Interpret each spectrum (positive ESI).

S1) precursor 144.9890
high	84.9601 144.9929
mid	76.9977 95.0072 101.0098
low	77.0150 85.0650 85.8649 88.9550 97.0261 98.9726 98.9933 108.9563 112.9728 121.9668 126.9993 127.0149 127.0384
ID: Reads as inorganic or metal-containing ion. Confidence 0.80. RT = 4.3 min

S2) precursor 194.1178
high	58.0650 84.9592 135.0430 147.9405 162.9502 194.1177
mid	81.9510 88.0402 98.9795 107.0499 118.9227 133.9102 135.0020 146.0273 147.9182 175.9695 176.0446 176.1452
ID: C11H16NO2+; most likely C11H15NO2 as [M+H]+. No structure assigned. Some main peaks are unassigned, so the spectrum may be mixed. RT = 4.3 min

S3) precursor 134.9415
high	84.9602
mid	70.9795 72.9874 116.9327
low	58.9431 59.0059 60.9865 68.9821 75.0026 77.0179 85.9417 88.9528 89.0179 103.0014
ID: Reads as inorganic or metal-containing ion. Confidence 0.80. RT = 4.3 min

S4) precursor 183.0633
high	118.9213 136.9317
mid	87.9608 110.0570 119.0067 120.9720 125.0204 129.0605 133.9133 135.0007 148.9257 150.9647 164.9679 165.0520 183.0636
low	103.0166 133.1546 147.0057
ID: Reads as inorganic or metal-containing ion. This scan alone may not settle the call. Confidence 0.78. RT = 4.2 min

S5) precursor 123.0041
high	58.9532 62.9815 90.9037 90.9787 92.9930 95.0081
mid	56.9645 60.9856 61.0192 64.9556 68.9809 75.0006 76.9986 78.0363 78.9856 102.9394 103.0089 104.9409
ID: Losses from the precursor: CO to 95.0081, CH2O to 92.9930, CH4O to 90.9787, C2H4O2 to 62.9815. No formula scored well. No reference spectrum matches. RT = 4.5 min

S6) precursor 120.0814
high	120.0812 [C8H10N+ precursor]
mid	77.0380 [C6H5+] 91.0548 [C7H7+] 93.0695 [C7H9+] 103.0560
low	58.0645 69.9867 71.9283 91.1011 102.0428 118.0647
ID: The ion is C8H10N+. Confidence 1.00. RT = 4.1 min

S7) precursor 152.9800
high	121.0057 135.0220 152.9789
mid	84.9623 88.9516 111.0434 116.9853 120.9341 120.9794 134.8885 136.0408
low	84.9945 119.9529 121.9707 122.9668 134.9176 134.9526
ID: Reads as inorganic or metal-containing ion. Confidence 0.80. RT = 4.4 min

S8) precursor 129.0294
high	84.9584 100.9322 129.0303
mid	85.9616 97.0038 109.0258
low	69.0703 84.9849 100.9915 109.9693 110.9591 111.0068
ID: Reads as inorganic or metal-containing ion. Confidence 0.80. RT = 4.1 min

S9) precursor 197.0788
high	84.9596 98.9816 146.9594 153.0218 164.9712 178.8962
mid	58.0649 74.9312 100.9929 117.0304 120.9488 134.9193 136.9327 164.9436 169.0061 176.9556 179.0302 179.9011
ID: No formula scored well. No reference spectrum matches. RT = 4.5 min

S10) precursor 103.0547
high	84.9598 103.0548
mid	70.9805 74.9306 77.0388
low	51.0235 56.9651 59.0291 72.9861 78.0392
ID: The ion is C8H7+. May be an in-source fragment. Some main peaks are unassigned, so the spectrum may be mixed. RT = 4.2 min

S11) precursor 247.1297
high	72.0810 [C4H10N+] 84.0442 [C4H6NO+] 118.0856 [C5H12NO2+] 184.0964 [C9H14NO3+]
mid	55.0535 [C4H7+] 83.0213 84.9591 96.9428 109.0135 [C2H5O5+] 111.0101 130.0508 [C5H8NO3+] 138.0913 [C8H12NO+] 156.1021 [C8H14NO2+] 180.9234 200.9535 215.0002 229.1209 230.1019 [C10H16NO5+]
ID: [M+H]+ of C10H18N2O5; best candidate, uncertain: gamma-glutamylvaline, CC(C)C(NC(=O)CCC(N)C(=O)O)C(=O)O. Likely class: Carboxylic acids and derivatives. Confidence 0.68. RT = 4.1 min.
Chance of each structure for C10H18N2O5 [M+H]+: gamma-glutamylvaline, CC(C)C(NC(=O)CCC(N)C(=O)O)C(=O)O: 0.68 | 2-amino-5-[[(1S)-1-carboxybutyl]amino]-5-oxopentanoic acid, CCCC(NC(=O)CCC(N)C(=O)O)C(=O)O: 0.04 | something else: 0.28

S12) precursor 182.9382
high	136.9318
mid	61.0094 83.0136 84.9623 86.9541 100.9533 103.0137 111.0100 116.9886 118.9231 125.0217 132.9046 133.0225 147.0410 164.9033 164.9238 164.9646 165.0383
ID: Best ion formula, uncertain: C5H2ClNaO2P+. Confidence 0.68. RT = 4.2 min

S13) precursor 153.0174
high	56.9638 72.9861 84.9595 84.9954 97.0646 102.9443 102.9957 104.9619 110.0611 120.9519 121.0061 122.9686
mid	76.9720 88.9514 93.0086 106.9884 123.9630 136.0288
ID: Reads as inorganic or metal-containing ion. Confidence 0.65. RT = 4.2 min

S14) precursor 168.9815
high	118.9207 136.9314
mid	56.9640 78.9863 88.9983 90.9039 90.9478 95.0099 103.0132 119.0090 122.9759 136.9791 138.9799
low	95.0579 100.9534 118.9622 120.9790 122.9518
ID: Best ion formula, uncertain: C3H5O6S+. Some main peaks are unassigned, so the spectrum may be mixed. RT = 4.3 min

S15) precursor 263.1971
high	174.1495 [C9H20NO2+]
mid	74.0590 88.0725 92.8952 98.9873 124.9916 130.0879 156.1389 [C9H18NO+] 198.9273 208.9342 212.8291 212.9470 224.9053 226.8978 227.9016 231.0816 244.9285 263.1991 [C12H27N2O4+ precursor]
ID: Best ion formula, uncertain: C12H27N2O4+. Confidence 0.68. RT = 4.1 min.
Chance of each structure for C12H26N2O4 [M+H]+: 1,4,10,13-Tetraoxa-7,16-diazacyclooctadecane, C1COCCOCCNCCOCCOCCN1: 0.47 | something else: 0.53

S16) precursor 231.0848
high	85.0291 [C4H5O2+]
mid	74.9294 86.0561 169.0188 173.0821 [C8H13O4+] 176.9247 180.8779 180.9166 180.9772 182.9357 185.0793 [C7H14NaO4+] 187.0556 198.9361 198.9541 198.9771 199.0112 204.9052 231.0842 [C8H16NaO6+ precursor]
ID: Best ion formula, uncertain: C8H16NaO6+. Confidence 0.58. RT = 4.3 min.
Chance of each structure for C8H16O6 [M+Na]+: Eleutheroside C, CCOC1OC(CO)C(O)C(O)C1O: 0.43 | something else: 0.57

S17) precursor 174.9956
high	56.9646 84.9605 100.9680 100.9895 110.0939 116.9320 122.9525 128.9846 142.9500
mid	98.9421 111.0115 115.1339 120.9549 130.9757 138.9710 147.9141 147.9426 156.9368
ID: Reads as inorganic or metal-containing ion. Confidence 0.65. RT = 4.3 min

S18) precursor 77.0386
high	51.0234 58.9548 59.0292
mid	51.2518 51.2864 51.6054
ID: Best ion formula, uncertain: C6H5+. This scan alone may not settle the call. RT = 4.2 min

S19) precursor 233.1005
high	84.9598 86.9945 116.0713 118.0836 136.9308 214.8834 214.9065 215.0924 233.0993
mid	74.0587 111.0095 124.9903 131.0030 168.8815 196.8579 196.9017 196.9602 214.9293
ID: No formula scored well. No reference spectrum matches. RT = 4.1 min

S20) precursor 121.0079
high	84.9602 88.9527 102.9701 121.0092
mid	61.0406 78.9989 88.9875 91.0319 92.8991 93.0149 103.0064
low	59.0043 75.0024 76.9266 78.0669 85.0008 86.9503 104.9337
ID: Reads as inorganic or metal-containing ion. Confidence 0.80. RT = 4.5 min

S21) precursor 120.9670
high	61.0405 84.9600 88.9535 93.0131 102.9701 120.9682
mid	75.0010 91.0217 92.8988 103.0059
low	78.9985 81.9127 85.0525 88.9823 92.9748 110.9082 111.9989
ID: Reads as inorganic or metal-containing ion. Confidence 0.80. RT = 4.5 min

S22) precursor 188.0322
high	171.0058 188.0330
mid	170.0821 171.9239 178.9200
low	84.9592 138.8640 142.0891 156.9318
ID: Losses from the precursor: NH3 to 171.0058. No formula scored well. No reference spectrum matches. RT = 4.5 min

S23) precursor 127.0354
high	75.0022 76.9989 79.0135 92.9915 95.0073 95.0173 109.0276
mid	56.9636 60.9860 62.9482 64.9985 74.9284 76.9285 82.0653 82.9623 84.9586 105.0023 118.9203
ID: Likely magnesium adduct ion: MgC3H7N2O2+. Confidence 0.71. RT = 4.1 min

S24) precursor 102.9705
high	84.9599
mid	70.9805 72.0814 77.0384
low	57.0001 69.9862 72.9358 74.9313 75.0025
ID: Reads as inorganic or metal-containing ion. Confidence 0.80. RT = 4.2 min

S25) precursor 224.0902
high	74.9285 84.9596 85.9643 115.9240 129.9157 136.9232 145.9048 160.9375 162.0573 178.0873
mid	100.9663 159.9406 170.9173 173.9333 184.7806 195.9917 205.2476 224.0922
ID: Best ion formula, uncertain: C9H15NNaO4+. Another ion of the same compound would help confirm this. Some main peaks are unassigned, so the spectrum may be mixed. RT = 4.3 min

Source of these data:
Organism: Mus musculus
Mass spectrometer: 6545 Q-TOF LC/MS
Material: bronchoalveolar lavage fluid
Extract: chloroform-methanol-water (1:3:1)
Latitude and longitude as deposited: 40.00 N, 83.02 W
Treatment: sham
Health: ARDS (acute respiratory distress syndrome)
Study: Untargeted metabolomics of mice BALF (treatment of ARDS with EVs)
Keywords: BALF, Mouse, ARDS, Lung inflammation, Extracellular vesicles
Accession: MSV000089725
